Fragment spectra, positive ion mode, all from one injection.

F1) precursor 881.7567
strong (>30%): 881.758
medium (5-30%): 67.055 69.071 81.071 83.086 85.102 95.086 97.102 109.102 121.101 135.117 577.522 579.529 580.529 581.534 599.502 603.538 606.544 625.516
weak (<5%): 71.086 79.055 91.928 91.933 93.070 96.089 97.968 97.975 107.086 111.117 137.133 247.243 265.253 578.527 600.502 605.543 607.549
Ion C55H102NaO6+, likely [M+Na]+ of C55H102O6; structure open. Likely class: Glycerolipids. (p = 0.86). Observed at 16.8 min.
Assigned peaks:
- 67.055: C5H7+
- 69.071: C5H9+
- 71.086: C5H11+
- 79.055: C6H7+
- 81.071: C6H9+
- 83.086: C6H11+
- 85.102: C6H13+
- 93.070: C7H9+
- 95.086: C7H11+
- 97.102: C7H13+
- 107.086: C8H11+
- 109.102: C8H13+
- 111.117: C8H15+
- 121.101: C9H13+
- 135.117: C10H15+
- 137.133: C10H17+
- 247.243: C18H31+
- 625.516: C39H70NaO4+
- 881.758: C55H102NaO6+ precursor

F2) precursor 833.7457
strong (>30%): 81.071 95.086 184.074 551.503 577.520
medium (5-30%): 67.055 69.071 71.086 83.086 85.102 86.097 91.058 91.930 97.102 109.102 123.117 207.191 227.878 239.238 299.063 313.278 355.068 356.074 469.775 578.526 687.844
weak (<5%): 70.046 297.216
Small ions: 123.117 C9H15+, 109.102 C8H13+, 97.102 C7H13+, 95.086 C7H11+, 86.097 C5H12N+, 85.102 C6H13+, 83.086 C6H11+, 81.071 C6H9+, 71.086 C5H11+, 69.071 C5H9+, 67.055 C5H7+. Observed at 16.8 min.

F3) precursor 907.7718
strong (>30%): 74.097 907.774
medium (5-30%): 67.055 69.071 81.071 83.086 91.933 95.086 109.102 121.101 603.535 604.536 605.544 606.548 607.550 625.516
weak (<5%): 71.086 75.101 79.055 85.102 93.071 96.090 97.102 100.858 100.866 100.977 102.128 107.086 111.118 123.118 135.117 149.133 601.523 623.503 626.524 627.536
Composition C57H104NaO6+; not identified further. Likely class: Glycerolipids. (p = 0.98). Observed at 16.8 min.
Assigned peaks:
- 67.055: C5H7+
- 69.071: C5H9+
- 71.086: C5H11+
- 79.055: C6H7+
- 81.071: C6H9+
- 83.086: C6H11+
- 85.102: C6H13+
- 93.071: C7H9+
- 95.086: C7H11+
- 97.102: C7H13+
- 107.086: C8H11+
- 109.102: C8H13+
- 111.118: C8H15+
- 121.101: C9H13+
- 123.118: C9H15+
- 135.117: C10H15+
- 149.133: C11H17+
- 625.516: C39H70NaO4+
- 907.774: C57H104NaO6+ precursor

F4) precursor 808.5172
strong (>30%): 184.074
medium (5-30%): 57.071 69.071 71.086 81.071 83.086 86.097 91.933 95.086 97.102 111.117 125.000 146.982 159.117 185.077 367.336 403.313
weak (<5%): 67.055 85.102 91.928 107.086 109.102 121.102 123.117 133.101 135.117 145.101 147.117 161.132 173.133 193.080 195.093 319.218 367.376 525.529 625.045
Tentative composition C44H75NO10P+. Likely class: Glycerophospholipids. (p = 0.59). Observed at 16.9 min.
Assigned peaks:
- 57.071: C4H9+
- 69.071: C5H9+
- 71.086: C5H11+
- 81.071: C6H9+
- 83.086: C6H11+
- 86.097: C5H12N+
- 95.086: C7H11+
- 97.102: C7H13+
- 111.117: C8H15+
- 125.000: C2H6O4P+
- 133.101: C10H13+
- 145.101: C11H13+
- 159.117: C12H15+
- 161.132: C12H17+
- 184.074: C5H15NO4P+
- 367.336: C27H43+

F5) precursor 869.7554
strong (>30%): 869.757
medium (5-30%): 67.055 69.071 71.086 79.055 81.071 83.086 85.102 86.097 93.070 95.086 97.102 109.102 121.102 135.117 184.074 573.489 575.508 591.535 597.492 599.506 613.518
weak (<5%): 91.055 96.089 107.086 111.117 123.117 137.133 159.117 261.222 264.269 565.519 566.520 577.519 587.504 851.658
Small ions: 123.117 C9H15+, 121.102 C9H13+, 111.117 C8H15+, 109.102 C8H13+, 107.086 C8H11+, 97.102 C7H13+, 95.086 C7H11+, 93.070 C7H9+, 91.055 C7H7+, 86.097 C5H12N+, 85.102 C6H13+, 83.086 C6H11+, 81.071 C6H9+, 79.055 C6H7+, 71.086 C5H11+, 69.071 C5H9+, 67.055 C5H7+. Observed at 16.9 min.

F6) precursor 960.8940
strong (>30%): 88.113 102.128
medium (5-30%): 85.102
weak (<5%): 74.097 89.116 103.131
Small ions: 102.128 C6H16N+, 88.113 C5H14N+, 85.102 C6H13+. Observed at 16.9 min.

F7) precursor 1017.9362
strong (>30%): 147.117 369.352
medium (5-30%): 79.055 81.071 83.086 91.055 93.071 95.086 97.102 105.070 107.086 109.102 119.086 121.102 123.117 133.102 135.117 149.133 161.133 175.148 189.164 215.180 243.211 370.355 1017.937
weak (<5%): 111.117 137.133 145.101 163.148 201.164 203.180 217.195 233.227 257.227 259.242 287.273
Small ions: 133.102 C10H13+, 123.117 C9H15+, 121.102 C9H13+, 119.086 C9H11+, 109.102 C8H13+, 107.086 C8H11+, 105.070 C8H9+, 97.102 C7H13+, 95.086 C7H11+, 93.071 C7H9+, 91.055 C7H7+, 83.086 C6H11+, 81.071 C6H9+, 79.055 C6H7+. Observed at 16.9 min.

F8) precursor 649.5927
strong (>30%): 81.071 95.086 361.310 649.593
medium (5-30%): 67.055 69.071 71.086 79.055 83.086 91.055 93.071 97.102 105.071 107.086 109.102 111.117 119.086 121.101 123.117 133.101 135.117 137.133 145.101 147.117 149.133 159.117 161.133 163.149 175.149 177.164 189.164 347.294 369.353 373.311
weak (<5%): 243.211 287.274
A weak lead: CE 18:2, C45H76O2, [M+H]+. (p = 0.54). Observed at 16.9 min.
Assigned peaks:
- 67.055: C5H7+
- 69.071: C5H9+
- 71.086: C5H11+
- 79.055: C6H7+
- 81.071: C6H9+
- 83.086: C6H11+
- 91.055: C7H7+
- 93.071: C7H9+
- 95.086: C7H11+
- 97.102: C7H13+
- 105.071: C8H9+
- 107.086: C8H11+
- 109.102: C8H13+
- 111.117: C8H15+
- 119.086: C9H11+
- 121.101: C9H13+
- 123.117: C9H15+
- 133.101: C10H13+
- 135.117: C10H15+
- 137.133: C10H17+
- 145.101: C11H13+
- 147.117: C11H15+
- 149.133: C11H17+
- 159.117: C12H15+
- 161.133: C12H17+
- 163.149: C12H19+
- 175.149: C13H19+
- 177.164: C13H21+
- 189.164: C14H21+
- 243.211: C18H27+
- 287.274: C21H35+
- 347.294: C23H39O2+
- 361.310: C24H41O2+
- 369.353: C27H45+
- 373.311: C25H41O2+
- 649.593: C45H77O2+ precursor

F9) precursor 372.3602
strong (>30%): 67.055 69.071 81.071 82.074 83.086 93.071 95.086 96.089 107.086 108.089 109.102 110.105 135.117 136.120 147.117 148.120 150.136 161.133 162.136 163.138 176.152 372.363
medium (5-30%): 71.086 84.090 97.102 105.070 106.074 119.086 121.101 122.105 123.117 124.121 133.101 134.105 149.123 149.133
Small ions: 121.101 C9H13+, 119.086 C9H11+, 109.102 C8H13+, 107.086 C8H11+, 105.070 C8H9+, 97.102 C7H13+, 95.086 C7H11+, 93.071 C7H9+, 83.086 C6H11+, 81.071 C6H9+, 71.086 C5H11+, 69.071 C5H9+, 67.055 C5H7+. Observed at 16.9 min.

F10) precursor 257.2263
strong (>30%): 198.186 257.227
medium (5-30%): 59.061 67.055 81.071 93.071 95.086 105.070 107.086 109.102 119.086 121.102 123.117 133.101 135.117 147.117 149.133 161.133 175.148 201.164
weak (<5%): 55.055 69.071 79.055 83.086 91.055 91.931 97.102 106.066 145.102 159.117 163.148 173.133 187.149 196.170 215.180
Composition C19H29+; not identified further. (p = 0.97). Observed at 16.9 min.
Ranked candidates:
- 0.21 CC12C=CCC1C1CC=C3CCCCC3(C)C1CC2 as [M+H]+
- 0.07 Androstenol, CC12C=CCC1C1CCC3CC(O)CCC3(C)C1CC2 as [M+H-H2O]+
- 0.06 Androstane-3,17-diol, CC12CCC3C(CCC4CC(O)CCC43C)C1CCC2O as [M+H-2H2O]+
- 0.04 CC12CCCC=C1CCC1C2CCC2(C)C(O)CCC12 as [M+H-H2O]+
- 0.62 not listed
Assigned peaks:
- 67.055: C5H7+
- 69.071: C5H9+
- 79.055: C6H7+
- 81.071: C6H9+
- 83.086: C6H11+
- 91.055: C7H7+
- 93.071: C7H9+
- 95.086: C7H11+
- 105.070: C8H9+
- 107.086: C8H11+
- 109.102: C8H13+
- 119.086: C9H11+
- 121.102: C9H13+
- 123.117: C9H15+
- 133.101: C10H13+
- 135.117: C10H15+
- 145.102: C11H13+
- 147.117: C11H15+
- 149.133: C11H17+
- 159.117: C12H15+ (loss of C7H14)
- 161.133: C12H17+ (loss of C7H12)
- 163.148: C12H19+ (loss of C7H10)
- 173.133: C13H17+ (loss of C6H12)
- 175.148: C13H19+ (loss of C6H10)
- 187.149: C14H19+ (loss of C5H10)
- 201.164: C15H21+ (loss of C4H8)
- 215.180: C16H23+ (loss of C3H6)
- 257.227: C19H29+ precursor

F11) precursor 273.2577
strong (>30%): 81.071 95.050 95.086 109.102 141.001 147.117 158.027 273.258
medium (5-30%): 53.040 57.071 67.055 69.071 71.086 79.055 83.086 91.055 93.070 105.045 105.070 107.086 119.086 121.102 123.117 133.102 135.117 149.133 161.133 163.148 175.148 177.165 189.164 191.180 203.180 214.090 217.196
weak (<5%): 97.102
Tentative composition C20H33+. (p = 0.74). Observed at 17.0 min.
Assigned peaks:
- 53.040: C4H5+
- 57.071: C4H9+
- 67.055: C5H7+
- 69.071: C5H9+
- 71.086: C5H11+
- 79.055: C6H7+
- 81.071: C6H9+
- 83.086: C6H11+
- 91.055: C7H7+
- 93.070: C7H9+
- 95.086: C7H11+
- 97.102: C7H13+
- 105.070: C8H9+
- 107.086: C8H11+
- 109.102: C8H13+
- 119.086: C9H11+
- 121.102: C9H13+
- 123.117: C9H15+
- 133.102: C10H13+
- 135.117: C10H15+
- 147.117: C11H15+
- 149.133: C11H17+
- 161.133: C12H17+
- 163.148: C12H19+
- 175.148: C13H19+ (loss of C7H14)
- 177.165: C13H21+ (loss of C7H12)
- 189.164: C14H21+ (loss of C6H12)
- 191.180: C14H23+ (loss of C6H10)
- 203.180: C15H23+ (loss of C5H10)
- 217.196: C16H25+ (loss of C4H8)
- 273.258: C20H33+ precursor

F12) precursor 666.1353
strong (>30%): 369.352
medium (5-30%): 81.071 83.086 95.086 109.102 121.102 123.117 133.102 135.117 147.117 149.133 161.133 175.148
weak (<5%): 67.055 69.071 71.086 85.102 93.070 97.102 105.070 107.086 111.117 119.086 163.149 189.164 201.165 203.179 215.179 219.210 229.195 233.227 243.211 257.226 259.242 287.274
Small ions: 123.117 C9H15+, 121.102 C9H13+, 109.102 C8H13+, 95.086 C7H11+, 83.086 C6H11+, 81.071 C6H9+. Observed at 17.0 min.

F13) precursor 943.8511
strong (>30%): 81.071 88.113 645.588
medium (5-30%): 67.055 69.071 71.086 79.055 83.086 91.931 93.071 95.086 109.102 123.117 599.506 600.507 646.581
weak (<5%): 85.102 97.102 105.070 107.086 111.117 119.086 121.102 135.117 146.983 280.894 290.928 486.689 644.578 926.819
Tentative composition C59H111N2O6+. This ion alone may not settle the call. (p = 0.57). Observed at 17.0 min.
Assigned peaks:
- 67.055: C5H7+
- 69.071: C5H9+
- 71.086: C5H11+
- 79.055: C6H7+
- 81.071: C6H9+
- 83.086: C6H11+
- 85.102: C6H13+
- 88.113: C5H14N+
- 93.071: C7H9+
- 95.086: C7H11+
- 109.102: C8H13+
- 121.102: C9H13+
- 123.117: C9H15+
- 645.588: C42H77O4+
- 646.581: C41H76NO4+

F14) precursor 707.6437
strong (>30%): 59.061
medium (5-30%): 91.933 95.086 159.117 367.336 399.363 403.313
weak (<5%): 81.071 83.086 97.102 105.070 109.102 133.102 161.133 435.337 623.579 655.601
Small ions: 95.086 C7H11+, 59.061 C2H7N2+. Candidate ion formulas, none certain: C47H83N2O2+, score 0.16. Observed at 17.0 min.

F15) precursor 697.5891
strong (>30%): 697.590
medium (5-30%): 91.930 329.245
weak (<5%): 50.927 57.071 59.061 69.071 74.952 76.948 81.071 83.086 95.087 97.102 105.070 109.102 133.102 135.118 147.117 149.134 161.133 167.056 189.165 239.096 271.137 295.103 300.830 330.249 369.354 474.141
A weak lead: CE 20:3, C47H78O2, [M+Na]+. (p = 0.51). Observed at 17.0 min.
Assigned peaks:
- 57.071: C4H9+
- 69.071: C5H9+
- 81.071: C6H9+
- 83.086: C6H11+
- 95.087: C7H11+
- 97.102: C7H13+
- 105.070: C8H9+
- 109.102: C8H13+
- 133.102: C10H13+
- 135.118: C10H15+
- 147.117: C11H15+
- 149.134: C11H17+
- 161.133: C12H17+
- 189.165: C14H21+
- 329.245: C20H34NaO2+
- 369.354: C27H45+
- 697.590: C47H78NaO2+ precursor

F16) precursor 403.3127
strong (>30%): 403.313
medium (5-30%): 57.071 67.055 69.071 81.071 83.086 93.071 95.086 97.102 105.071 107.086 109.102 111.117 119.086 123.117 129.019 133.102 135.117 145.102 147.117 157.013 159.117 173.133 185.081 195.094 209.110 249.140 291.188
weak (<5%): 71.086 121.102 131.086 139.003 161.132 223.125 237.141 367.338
Mass differences fit HCl to 367.338. Small ions: 145.102 C11H13+, 133.102 C10H13+, 123.117 C9H15+, 121.102 C9H13+, 119.086 C9H11+, 111.117 C8H15+, 109.102 C8H13+, 107.086 C8H11+, 105.071 C8H9+, 97.102 C7H13+, 95.086 C7H11+, 93.071 C7H9+, 83.086 C6H11+, 81.071 C6H9+, 71.086 C5H11+, 69.071 C5H9+, 67.055 C5H7+, 57.071 C4H9+. Observed at 17.0 min.

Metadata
Source: Homo sapiens
Instrument: Q-Exactive
Preparation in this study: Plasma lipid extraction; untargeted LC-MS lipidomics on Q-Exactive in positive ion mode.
Method: positive mode LC-MS, Q-Exactive
Clinical group: early-stage lung cancer
Material: plasma
Study: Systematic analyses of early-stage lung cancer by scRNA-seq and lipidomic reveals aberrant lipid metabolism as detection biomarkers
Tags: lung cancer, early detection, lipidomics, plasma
